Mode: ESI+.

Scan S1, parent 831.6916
89.1117, 0.133; 99.0809, 0.100 "C6H11O+"; 106.0535, 0.086; 176.1293, 0.083 "C8H18NO3+"; 184.0747, 1.000; 185.0758, 0.236; 205.0921, 0.091; 263.2198, 0.113 "C14H31O4+"; 281.1496, 0.115; 283.0159, 0.068; 366.1328, 0.085; 407.1877, 0.106; 424.6676, 0.079; 464.9632, 0.088; 491.2173, 0.073; 544.3324, 0.219; 544.8070, 0.068; 576.1890, 0.092; 681.2197, 0.103; 682.2318, 0.073; 690.2875, 0.069; 697.0937, 0.077; 712.2377, 0.073; 769.0627, 0.076; 810.7083, 0.100; 829.0438, 0.071; 830.0833, 0.077; 831.6879, 0.083 "precursor"
Annotation?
A weak lead: SM 42:1;O3, C47H95N2O7P, [M+H]+. This scan alone may not settle the call. Elutes at 414 s.

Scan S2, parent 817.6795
67.8842, 0.055; 87.0986, 0.094; 90.0374, 0.080; 138.0535, 0.066; 146.8497, 0.083; 184.0747, 1.000; 185.0771, 0.206; 185.1266, 0.089; 187.1579, 0.074; 258.1939, 0.057; 264.2596, 0.073; 341.2137, 0.082; 372.7430, 0.060; 382.1310, 0.060; 421.2421, 0.063; 426.8912, 0.060; 467.2010, 0.134; 490.4340, 0.076; 505.1044, 0.064; 526.9221, 0.057; 536.9900, 0.069; 614.6196, 0.060 "C42H80NO+"; 633.6161, 0.070; 634.5952, 0.066; 700.5573, 0.066; 765.0062, 0.063; 813.4848, 0.060; 817.6774, 0.121 "precursor"
Which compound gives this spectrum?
Best ion formula, uncertain: C46H94N2O7P+. Elutes at 424 s.

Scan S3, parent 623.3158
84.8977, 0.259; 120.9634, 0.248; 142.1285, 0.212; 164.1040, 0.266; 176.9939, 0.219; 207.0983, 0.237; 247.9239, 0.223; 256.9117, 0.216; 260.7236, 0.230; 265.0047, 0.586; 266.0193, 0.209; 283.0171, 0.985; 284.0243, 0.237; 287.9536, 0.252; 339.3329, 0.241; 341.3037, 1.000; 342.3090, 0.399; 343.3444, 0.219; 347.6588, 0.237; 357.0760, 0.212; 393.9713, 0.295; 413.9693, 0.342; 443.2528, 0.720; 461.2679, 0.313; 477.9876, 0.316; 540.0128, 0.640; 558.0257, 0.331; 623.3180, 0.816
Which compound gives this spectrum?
Best ion formula, uncertain: C27H53NaO12P+. Another ion of the same compound would help confirm this. Elutes at 426 s.

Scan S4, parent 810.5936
144.0687, 0.148; 155.8529, 0.089; 177.1115, 0.128; 184.0746, 1.000; 253.1434, 0.109 "C14H21O4+"; 254.8288, 0.097; 291.2346, 0.089; 317.2432, 0.130; 353.2740, 0.091; 457.2292, 0.111; 463.3276, 0.111; 468.2140, 0.093; 512.0841, 0.119; 551.4999, 0.138; 553.5211, 0.099 "C35H69O4+"; 565.2861, 0.113; 592.2396, 0.111; 618.2419, 0.099; 624.5747, 0.103 "C42H74NO2+"; 628.5553, 0.105; 660.1298, 0.113; 673.4033, 0.091; 674.4767, 0.105 "C36H69NO8P+"; 749.4059, 0.095; 749.4821, 0.117; 750.7016, 0.109; 793.5325, 0.093; 810.6016, 0.211 "precursor"
What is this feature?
A weak lead: PC 38:4, C46H84NO8P, [M+H]+. This scan alone may not settle the call. Elutes at 434 s.

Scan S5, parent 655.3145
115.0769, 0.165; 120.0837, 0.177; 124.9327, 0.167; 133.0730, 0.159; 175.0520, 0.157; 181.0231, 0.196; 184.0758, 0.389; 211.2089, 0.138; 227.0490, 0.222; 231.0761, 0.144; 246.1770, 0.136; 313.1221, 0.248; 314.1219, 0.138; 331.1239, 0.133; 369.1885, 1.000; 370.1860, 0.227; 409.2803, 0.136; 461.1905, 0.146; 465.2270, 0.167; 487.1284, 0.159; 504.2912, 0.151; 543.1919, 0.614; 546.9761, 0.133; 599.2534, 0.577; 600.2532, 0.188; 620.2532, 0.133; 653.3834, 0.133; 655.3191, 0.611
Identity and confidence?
Losses from the precursor: C4H8 to 599.2534. Tentative formulas, best first: C40H44N2NaO5+ 0.41. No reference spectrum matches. Elutes at 445 s.

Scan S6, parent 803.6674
86.0979, 0.061; 104.1097, 0.058; 120.9743, 0.061; 125.0061, 0.072; 157.9471, 0.063; 184.0752, 1.000 "C12H10NO+"; 185.0741, 0.108; 186.0745, 0.101; 204.0913, 0.055; 254.8194, 0.064; 264.2797, 0.050; 319.2180, 0.089; 366.1448, 0.055; 442.0348, 0.050; 442.3524, 0.053; 465.8559, 0.052; 546.3540, 0.053; 547.3524, 0.074; 621.4840, 0.055 "C34H70O7P+"; 639.4067, 0.053; 662.6223, 0.130 "C39H85NO4P+"; 716.3295, 0.057; 742.5385, 0.056; 743.5734, 0.069; 782.5853, 0.052; 786.6437, 0.063 "C45H89NO7P+ (NH3 lost)"; 796.5765, 0.058; 801.7183, 0.055
Identity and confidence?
Best ion formula, uncertain: C45H92N2O7P+. Elutes at 452 s.

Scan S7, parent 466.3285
56.8949, 0.083; 98.9820, 0.138; 110.0786, 0.098; 120.0815, 0.126 "C8H10N+"; 125.0015, 0.110; 139.0782, 0.097; 142.9541, 0.141; 145.0772, 0.110; 151.0390, 0.119 "C8H7O3+"; 151.9884, 0.121; 155.0077, 0.098; 163.0918, 0.097; 164.9324, 0.100; 181.1906, 0.083; 207.9742, 0.103; 248.8790, 0.088; 252.3184, 0.109; 268.0470, 0.105; 287.1811, 0.117; 294.3169, 1.000 "C20H40N+"; 295.3182, 0.255; 297.2388, 0.081; 312.3275, 0.236 "C20H42NO+"; 313.3340, 0.133; 332.8638, 0.086; 350.3394, 0.095; 392.2838, 0.145; 393.2893, 0.098
What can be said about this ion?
Best ion formula, uncertain: C23H49NO6P+. Elutes at 457 s.

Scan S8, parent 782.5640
125.0016, 0.044; 126.0573, 0.060; 146.9808, 0.042 "C2H5NaO4P+"; 165.1292, 0.044; 184.0731, 1.000; 185.0799, 0.076; 248.0865, 0.044; 284.2950, 0.050 "C18H38NO+"; 381.2183, 0.055; 388.3069, 0.055 "C21H42NO5+"; 446.9924, 0.061; 483.2059, 0.052; 498.3409, 0.046; 524.3652, 0.045; 571.2235, 0.042; 576.4902, 0.061; 577.8799, 0.047; 597.4858, 0.074; 608.5679, 0.049; 608.6709, 0.056; 682.6425, 0.041; 684.6104, 0.048; 723.4896, 0.055 "C39H73NaO8P+ (C3H9N lost)"; 723.5376, 0.047 "C42H76O7P+ (H6NNaO lost)"; 725.5740, 0.044; 726.5536, 0.041; 780.5724, 0.058; 782.5608, 0.161 "precursor"
What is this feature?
Best ion formula, uncertain: C42H82NNaO8P+. Class: Glycerophospholipids. Elutes at 462 s.

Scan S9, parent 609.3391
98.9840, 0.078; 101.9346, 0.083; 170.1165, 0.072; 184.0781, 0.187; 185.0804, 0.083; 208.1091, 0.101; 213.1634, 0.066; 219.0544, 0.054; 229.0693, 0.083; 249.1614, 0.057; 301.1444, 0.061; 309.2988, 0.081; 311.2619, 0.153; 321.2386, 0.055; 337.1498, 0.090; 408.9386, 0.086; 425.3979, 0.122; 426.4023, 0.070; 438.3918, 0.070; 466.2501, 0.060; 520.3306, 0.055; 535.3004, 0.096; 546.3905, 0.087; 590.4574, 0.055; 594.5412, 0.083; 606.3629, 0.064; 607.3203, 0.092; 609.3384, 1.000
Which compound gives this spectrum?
Best ion formula, uncertain: C34H50NaO8+. Another ion of the same compound would help confirm this. Elutes at 472 s.

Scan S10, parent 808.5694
111.0778, 0.048; 125.0038, 0.048; 131.1060, 0.055 "C7H15O2+"; 184.0751, 1.000 "C12H10NO+"; 185.0774, 0.179; 203.1805, 0.060 "C15H23+"; 208.0087, 0.071 "C5H6NO8+"; 254.8254, 0.047; 352.2844, 0.051 "C21H38NO3+"; 356.0890, 0.064; 384.3722, 0.047; 433.9677, 0.048; 481.0407, 0.055; 551.4969, 0.085; 552.5037, 0.051; 575.5023, 0.057 "C37H67O4+"; 577.5137, 0.059; 603.5383, 0.067 "C39H71O4+"; 623.5067, 0.053; 626.5715, 0.080 "C38H76NO5+"; 690.4703, 0.046 "C36H69NO9P+"; 725.5783, 0.050; 749.0137, 0.046; 750.6008, 0.053; 772.5508, 0.047 "C42H79NO9P+ (2 H2O lost)"; 793.5432, 0.055; 806.5903, 0.055; 808.5782, 0.133 "precursor"
Which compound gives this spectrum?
Ion C42H83NO11P+, likely [M+H]+ of C42H82NO11P; structure open. Class: Glycerophospholipids. Elutes at 472 s.
Ranked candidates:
CCCCCCCCCCCCCCCC(=O)OCC(COP(=O)([O-])OCC[N+](C)(C)C)OC(=O)CCCCCCCC1OOC(CCCCCCCC)O1 as [M+H]+: 0.38
CCCCCCCCCCCCCCCC(=O)OCC(COP(=O)(O)OCC[N+](C)(C)C)OC(=O)CCCCCCCC1OOOC1CCCCCCCC as [M]+: 0.07
not listed: 0.55

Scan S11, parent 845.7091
87.0448, 0.125 "C4H7O2+"; 155.0723, 0.102; 168.0669, 0.091 "C8H10NO3+"; 184.0752, 1.000 "C12H10NO+"; 185.0752, 0.155; 186.0852, 0.137; 203.1304, 0.184; 268.1710, 0.114 "C18H22NO+"; 321.2175, 0.114; 324.3280, 0.093 "C21H42NO+"; 338.2131, 0.112 "C22H28NO2+"; 346.2036, 0.105; 349.2586, 0.091; 388.8830, 0.084; 435.2941, 0.091; 453.2975, 0.089; 463.2721, 0.116; 506.2263, 0.100; 570.3688, 0.088; 583.3739, 0.104; 624.4009, 0.102; 632.3037, 0.114; 653.4716, 0.088; 661.6108, 0.162; 764.0937, 0.105; 788.5030, 0.095; 807.9720, 0.088; 827.6575, 0.088
What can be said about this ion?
A weak lead: PC O-40:2, C48H94NO7P, [M+NH4]+. Elutes at 475 s.

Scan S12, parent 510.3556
80.9089, 0.137; 95.0896, 0.171; 98.9880, 0.194; 104.1076, 0.121 "C5H14NO+"; 106.1149, 0.121; 119.0882, 0.142; 123.1174, 0.107 "C9H15+"; 124.0190, 0.137; 133.0891, 0.132; 146.9845, 0.121 "C4H4O4P+"; 149.1324, 0.144 "C11H17+"; 186.0770, 0.116 "C8H12NO4+"; 197.0618, 0.112; 197.1008, 0.114; 198.1431, 0.158; 242.2939, 0.126; 256.2618, 0.114 "C16H34NO+"; 265.2880, 0.119 "C19H37+"; 270.3171, 0.112 "C18H40N+"; 271.3214, 0.160; 338.3407, 0.256 "C22H44NO+"; 338.3957, 0.144; 369.3362, 1.000 "C23H45O3+"; 369.4076, 0.167; 370.3357, 0.151; 508.3149, 0.119; 508.5381, 0.130; 508.5732, 0.185
What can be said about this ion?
Best ion formula, uncertain: C25H53NO7P+. Class: Glycerophospholipids. Elutes at 487 s.

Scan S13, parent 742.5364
85.1030, 0.141; 95.0916, 0.186; 123.1188, 0.129; 127.1578, 0.129; 135.1056, 0.171; 137.1349, 0.162; 145.1013, 0.152 "C11H13+"; 152.1553, 0.160; 155.1119, 0.129; 184.0768, 0.798 "C12H10NO+"; 248.2495, 0.133; 266.2864, 0.143 "C18H36N+"; 280.8535, 0.148; 307.2783, 0.160; 317.1053, 0.133; 319.3144, 0.136; 396.3114, 0.129 "C23H42NO4+"; 416.6732, 0.148; 478.0812, 0.160; 519.2752, 0.190; 599.5164, 0.152 "C36H72O4P+"; 601.5181, 0.367 "C39H69O4+"; 602.5234, 0.190 "C35H73NO4P+"; 603.5336, 1.000 "C39H71O4+"; 604.5403, 0.298; 605.5478, 0.333 "C39H73O4+"; 606.5447, 0.131 "C38H72NO4+"; 738.5176, 0.157
Annotation?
Best ion formula, uncertain: C41H77NO8P+. Class: Glycerophospholipids. Elutes at 496 s.

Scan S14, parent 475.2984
105.0735, 0.037; 153.0715, 0.041; 175.0151, 0.065 "C6H8O4P+"; 184.0730, 0.053; 193.9604, 0.051; 196.9507, 0.062; 196.9786, 0.048; 223.8947, 0.042; 251.0496, 1.000; 252.0507, 0.210; 253.0530, 0.045; 253.8783, 0.042; 264.2731, 0.038; 269.0577, 0.054; 306.3248, 0.044; 306.9688, 0.043; 307.1117, 0.510 "C16H20O4P+"; 308.1153, 0.194; 345.1325, 0.037; 359.3534, 0.047; 363.1731, 0.478 "C20H28O4P+"; 363.7568, 0.037; 364.1799, 0.185; 375.1809, 0.043; 386.3283, 0.039; 398.7892, 0.043; 403.2955, 0.041; 420.2319, 0.044
What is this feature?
Best ion formula, uncertain: C28H44O4P+. Class: Organic phosphoric acids and derivatives. Elutes at 497 s.

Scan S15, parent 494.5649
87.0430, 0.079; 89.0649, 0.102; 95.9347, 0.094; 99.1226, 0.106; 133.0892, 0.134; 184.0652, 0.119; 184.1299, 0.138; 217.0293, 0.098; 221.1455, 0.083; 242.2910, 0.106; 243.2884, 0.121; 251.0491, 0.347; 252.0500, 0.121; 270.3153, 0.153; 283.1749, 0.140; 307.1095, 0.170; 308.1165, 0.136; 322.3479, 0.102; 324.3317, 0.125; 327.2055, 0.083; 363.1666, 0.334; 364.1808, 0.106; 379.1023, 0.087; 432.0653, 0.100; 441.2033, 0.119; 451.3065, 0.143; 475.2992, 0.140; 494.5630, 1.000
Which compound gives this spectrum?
Best ion formula, uncertain: C34H72N+. This scan alone may not settle the call. Much of the strong signal is not assigned to this ion. Elutes at 503 s.

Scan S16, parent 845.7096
57.9403, 0.055; 85.1030, 0.083; 111.0257, 0.073; 126.0552, 0.064 "C6H8NO2+"; 170.7994, 0.062; 184.0741, 1.000 "C5H15NO4P+"; 185.0793, 0.100; 186.0750, 0.079 "C8H12NO4+"; 204.0829, 0.119; 211.1458, 0.055; 264.2696, 0.071 "C18H34N+"; 266.2542, 0.072; 283.0198, 0.066; 334.0334, 0.066; 339.2964, 0.061; 415.7205, 0.056; 516.5198, 0.061; 519.3798, 0.068 "C28H56O6P+"; 598.4846, 0.056; 626.5095, 0.057 "C33H73NO7P+"; 661.6127, 0.059; 670.8018, 0.056; 677.1803, 0.056; 761.5087, 0.060; 783.5783, 0.056; 808.0223, 0.064; 808.1141, 0.059; 831.6664, 0.069
Best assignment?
A weak lead: PC O-40:2, C48H94NO7P, [M+NH4]+. Elutes at 507 s.

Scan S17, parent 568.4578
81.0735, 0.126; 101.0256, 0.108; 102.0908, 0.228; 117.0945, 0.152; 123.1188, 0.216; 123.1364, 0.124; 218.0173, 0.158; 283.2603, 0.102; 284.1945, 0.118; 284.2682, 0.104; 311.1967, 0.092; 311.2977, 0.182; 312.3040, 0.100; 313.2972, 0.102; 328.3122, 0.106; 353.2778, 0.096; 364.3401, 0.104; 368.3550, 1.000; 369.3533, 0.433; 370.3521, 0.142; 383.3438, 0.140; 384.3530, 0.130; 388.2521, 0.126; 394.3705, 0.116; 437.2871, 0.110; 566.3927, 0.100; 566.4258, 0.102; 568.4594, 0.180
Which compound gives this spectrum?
Best ion formula, uncertain: C33H62NO6+. This scan alone may not settle the call. Elutes at 509 s.

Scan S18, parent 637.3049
141.0734, 0.109; 147.1485, 0.140 "C7H19N2O+"; 148.1194, 0.116; 164.9300, 0.107; 175.1321, 0.109 "C9H19O3+"; 193.7718, 0.107; 215.2204, 0.105; 231.0866, 0.124; 239.0560, 0.102; 264.2686, 0.297 "C18H34N+"; 282.2876, 0.096; 283.2592, 0.124; 337.0219, 0.400; 369.2931, 0.127 "C16H38N6NaO2+"; 369.3351, 0.109 "C19H41N6O+"; 393.0865, 0.616; 394.0836, 0.164 "C9H17N5NaO11+"; 454.2799, 0.120; 459.5529, 0.098; 469.1224, 0.190; 525.1792, 0.659 "C15H30N6NaO13+"; 526.1794, 0.208; 581.2430, 1.000 "C19H38N6NaO13+ (C4H8 lost)"; 582.2466, 0.251; 583.2346, 0.102; 583.2476, 0.100; 620.4286, 0.102; 637.3043, 0.308 "precursor"
What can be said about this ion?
Best ion formula, uncertain: C23H46N6NaO13+. This scan alone may not settle the call. Elutes at 519 s.

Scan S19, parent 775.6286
124.1166, 0.115; 124.9995, 0.069; 133.0870, 0.068; 184.0753, 1.000 "C12H10NO+"; 185.1159, 0.066 "C10H17O3+"; 186.0773, 0.155 "C8H12NO4+"; 206.1070, 0.070; 264.2695, 0.135 "C18H34N+"; 328.1630, 0.065; 385.2815, 0.072 "C17H42N2O5P+"; 386.3044, 0.076 "C25H40NO2+"; 387.3014, 0.078; 387.3679, 0.070; 399.2256, 0.070; 399.2852, 0.103; 421.2631, 0.073; 434.4449, 0.064; 444.3199, 0.076; 576.5148, 0.074 "C33H71NO4P+"; 597.4929, 0.086 "C31H70N2O6P+"; 615.5076, 0.066; 621.4894, 0.064 "C34H70O7P+"; 637.3530, 0.066; 662.6203, 0.065 "C39H85NO4P+"; 673.6209, 0.066; 675.6500, 0.091 "C40H88N2O3P+ (C3O4 lost)"; 686.4036, 0.069; 703.5708, 0.066 "C39H80N2O6P+ (C4H8O lost)"
What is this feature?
Best ion formula, uncertain: C43H88N2O7P+. Elutes at 525 s.

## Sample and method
Species named by the depositors: Homo sapiens
Acquired on: maXis
Study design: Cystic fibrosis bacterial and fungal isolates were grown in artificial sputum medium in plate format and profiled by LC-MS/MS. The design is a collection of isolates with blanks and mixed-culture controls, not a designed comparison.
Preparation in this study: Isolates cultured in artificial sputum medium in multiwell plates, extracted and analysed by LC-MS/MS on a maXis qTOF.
Material: culture
Medium: artificial sputum medium
Title: CF Strains ASM Media
